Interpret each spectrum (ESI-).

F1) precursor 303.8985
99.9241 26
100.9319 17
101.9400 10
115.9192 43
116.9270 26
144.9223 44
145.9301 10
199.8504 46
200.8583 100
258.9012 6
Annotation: Likely inorganic or metal-containing ion. Confidence 0.80. Eluted at 8.9 min. Collision energy 21.5.

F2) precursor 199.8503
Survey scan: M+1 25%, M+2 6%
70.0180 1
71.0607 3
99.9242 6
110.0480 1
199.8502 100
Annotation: Likely inorganic or metal-containing ion. A better scan would help confirm this. Confidence 0.78. Eluted at 8.9 min. Collision energy 21.5.

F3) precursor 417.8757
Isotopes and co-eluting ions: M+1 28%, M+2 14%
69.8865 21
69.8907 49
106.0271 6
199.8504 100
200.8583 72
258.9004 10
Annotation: Likely inorganic or metal-containing ion. Confidence 0.80. Eluted at 8.9 min. Collision energy 21.5.

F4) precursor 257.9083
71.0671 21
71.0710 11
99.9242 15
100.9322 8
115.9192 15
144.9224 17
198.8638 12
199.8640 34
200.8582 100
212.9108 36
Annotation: Likely inorganic or metal-containing ion. Confidence 0.80. Eluted at 8.9 min. Collision energy 21.5.

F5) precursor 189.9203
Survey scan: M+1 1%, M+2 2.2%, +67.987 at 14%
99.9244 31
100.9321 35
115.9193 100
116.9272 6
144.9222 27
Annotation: Likely inorganic or metal-containing ion. Confidence 0.80. Eluted at 9.0 min. Collision energy 21.5.

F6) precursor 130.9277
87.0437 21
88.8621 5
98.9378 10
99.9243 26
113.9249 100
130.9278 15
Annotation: Likely inorganic or metal-containing ion. Confidence 0.80. Eluted at 9.0 min. Collision energy 21.5.

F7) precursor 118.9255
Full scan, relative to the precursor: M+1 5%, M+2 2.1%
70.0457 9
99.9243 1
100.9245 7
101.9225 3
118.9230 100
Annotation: Likely inorganic or metal-containing ion. A better scan would help confirm this. Confidence 0.78. Eluted at 9.0 min. Collision energy 21.5.

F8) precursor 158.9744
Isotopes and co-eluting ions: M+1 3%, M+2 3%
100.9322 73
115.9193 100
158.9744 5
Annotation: Likely inorganic or metal-containing ion. Confidence 0.80. Eluted at 9.0 min. Collision energy 21.5.

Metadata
Species: Solanum lycopersicum
Mass spectrometer: Thermo Q Exactive Plus Orbitrap
Method: C30 reversed phase, negative mode
Strain: Moneymaker
Material: roots
Treatment: control (no waterlogging)
Extract: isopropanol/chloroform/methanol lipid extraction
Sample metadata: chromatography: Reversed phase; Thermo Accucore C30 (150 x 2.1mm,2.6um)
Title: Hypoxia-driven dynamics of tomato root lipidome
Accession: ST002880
